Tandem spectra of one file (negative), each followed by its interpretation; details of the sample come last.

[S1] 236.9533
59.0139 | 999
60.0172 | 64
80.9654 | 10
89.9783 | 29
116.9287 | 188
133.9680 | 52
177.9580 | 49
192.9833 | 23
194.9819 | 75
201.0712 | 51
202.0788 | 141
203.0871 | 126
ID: Candidate ion formulas, none certain: C6H5O6S2- (score 0.76, explains 45%). If right, neutral C6H6O6S2, [M-H]-. The spectrum may be mixed. Eluted at 8.0 min. CE 40.

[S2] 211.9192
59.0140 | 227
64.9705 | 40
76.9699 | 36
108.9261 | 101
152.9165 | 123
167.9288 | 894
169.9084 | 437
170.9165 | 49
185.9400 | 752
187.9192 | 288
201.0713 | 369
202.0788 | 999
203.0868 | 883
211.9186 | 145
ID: Likely inorganic or metal-containing ion. Eluted at 8.1 min. CE 40.

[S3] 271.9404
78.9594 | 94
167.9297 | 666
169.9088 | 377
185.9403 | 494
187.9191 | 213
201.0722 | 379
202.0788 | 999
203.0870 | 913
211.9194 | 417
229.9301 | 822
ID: Neutral losses: C2H2O to 229.9301, C2H4O2 to 211.9194, C3H2O3 to 185.9403. Eluted at 8.0 min. CE 40.

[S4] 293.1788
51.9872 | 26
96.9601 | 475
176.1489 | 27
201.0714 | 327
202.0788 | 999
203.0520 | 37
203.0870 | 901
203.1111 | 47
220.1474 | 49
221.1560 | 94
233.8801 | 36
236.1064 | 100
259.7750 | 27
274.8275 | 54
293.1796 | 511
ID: Reads as copper adduct ion (CuC14H32NO-). Eluted at 8.0 min. CE 40.

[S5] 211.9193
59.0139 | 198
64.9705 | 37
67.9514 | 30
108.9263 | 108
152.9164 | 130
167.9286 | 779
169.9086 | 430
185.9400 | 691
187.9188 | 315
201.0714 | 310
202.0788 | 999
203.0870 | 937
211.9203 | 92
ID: Likely inorganic or metal-containing ion. Eluted at 8.0 min. CE 40.

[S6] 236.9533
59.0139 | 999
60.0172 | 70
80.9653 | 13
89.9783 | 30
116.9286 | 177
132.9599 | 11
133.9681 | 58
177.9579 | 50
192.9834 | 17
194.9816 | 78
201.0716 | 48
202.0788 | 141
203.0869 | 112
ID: Candidate ion formulas, none certain: C6H5O6S2- (score 0.70, explains 48%). If right, neutral C6H6O6S2, [M-H]-. The spectrum may be mixed. Eluted at 8.1 min. CE 40.

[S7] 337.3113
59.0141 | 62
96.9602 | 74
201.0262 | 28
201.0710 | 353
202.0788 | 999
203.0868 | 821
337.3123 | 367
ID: The ion is C22H41O2-. Some main peaks are unassigned, so the spectrum may be mixed. The spectrum may be mixed. Eluted at 8.0 min. CE 40.

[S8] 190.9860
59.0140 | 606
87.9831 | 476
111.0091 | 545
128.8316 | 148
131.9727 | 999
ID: Likely inorganic or metal-containing ion. This scan alone may not settle the call. Eluted at 8.0 min. CE 40.

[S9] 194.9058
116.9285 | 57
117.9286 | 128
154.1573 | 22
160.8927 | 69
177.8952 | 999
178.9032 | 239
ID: Likely inorganic or metal-containing ion. Eluted at 8.0 min. CE 40.

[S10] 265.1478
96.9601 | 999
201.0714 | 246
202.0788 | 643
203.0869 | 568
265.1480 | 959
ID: [M-H]- of C12H26O4S; probably Dodecyl sulfate, CCCCCCCCCCCCOS(=O)(=O)O or a near isomer. Eluted at 8.1 min. CE 40.

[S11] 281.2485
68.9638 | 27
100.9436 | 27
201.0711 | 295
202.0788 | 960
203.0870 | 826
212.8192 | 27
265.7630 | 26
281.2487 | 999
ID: The ion is C18H33O2-. Some main peaks are unassigned, so the spectrum may be mixed. Eluted at 8.1 min. CE 40.

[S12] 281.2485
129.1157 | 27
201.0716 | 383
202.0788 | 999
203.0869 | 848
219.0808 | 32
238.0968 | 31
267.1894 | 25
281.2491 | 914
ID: The ion is C18H33O2-. Some main peaks are unassigned, so the spectrum may be mixed. Eluted at 8.0 min. CE 40.

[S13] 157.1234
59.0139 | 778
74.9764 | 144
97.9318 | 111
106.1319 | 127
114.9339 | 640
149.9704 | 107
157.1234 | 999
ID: Likely formula C9H18O2 ([M-H]-, ion C9H17O2-). The spectrum may be mixed. Eluted at 8.0 min. CE 40.

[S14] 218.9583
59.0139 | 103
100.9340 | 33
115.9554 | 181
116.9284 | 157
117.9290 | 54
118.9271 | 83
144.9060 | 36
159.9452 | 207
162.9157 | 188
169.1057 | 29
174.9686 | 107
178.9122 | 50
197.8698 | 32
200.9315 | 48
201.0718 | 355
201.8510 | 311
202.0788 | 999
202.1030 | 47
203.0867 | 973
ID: Neutral losses: CO2 to 174.9686. Eluted at 8.0 min. CE 40.

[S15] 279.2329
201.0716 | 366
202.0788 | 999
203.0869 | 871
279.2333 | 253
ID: Best ion formula, uncertain: C18H31O2-. Some main peaks are unassigned, so the spectrum may be mixed. Eluted at 8.0 min. CE 40.

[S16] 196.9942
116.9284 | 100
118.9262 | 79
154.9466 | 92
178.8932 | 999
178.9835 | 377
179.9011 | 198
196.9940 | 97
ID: Likely inorganic or metal-containing ion. The spectrum may be mixed. Eluted at 8.1 min. CE 40.

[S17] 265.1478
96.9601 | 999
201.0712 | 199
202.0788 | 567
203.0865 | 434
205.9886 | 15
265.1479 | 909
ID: [M-H]- of C12H26O4S; probably Dodecyl sulfate, CCCCCCCCCCCCOS(=O)(=O)O or a near isomer. Eluted at 8.0 min. CE 40.

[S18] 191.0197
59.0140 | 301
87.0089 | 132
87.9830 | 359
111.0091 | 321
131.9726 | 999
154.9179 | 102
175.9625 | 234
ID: The ion is C6H7O7-. Some main peaks are unassigned, so the spectrum may be mixed. The spectrum may be mixed. Eluted at 8.0 min. CE 30.

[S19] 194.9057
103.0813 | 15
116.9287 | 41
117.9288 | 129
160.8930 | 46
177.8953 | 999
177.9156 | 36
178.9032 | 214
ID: Likely inorganic or metal-containing ion. Eluted at 8.1 min. CE 40.

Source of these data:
Acquired on: Thermo Orbitrap Exploris 120
Run type: pooled QC
Run details: chromatography: HILIC; Premier ZHILIC column (2.1 × 100 mm, 1.7 μm); material: Colon
Data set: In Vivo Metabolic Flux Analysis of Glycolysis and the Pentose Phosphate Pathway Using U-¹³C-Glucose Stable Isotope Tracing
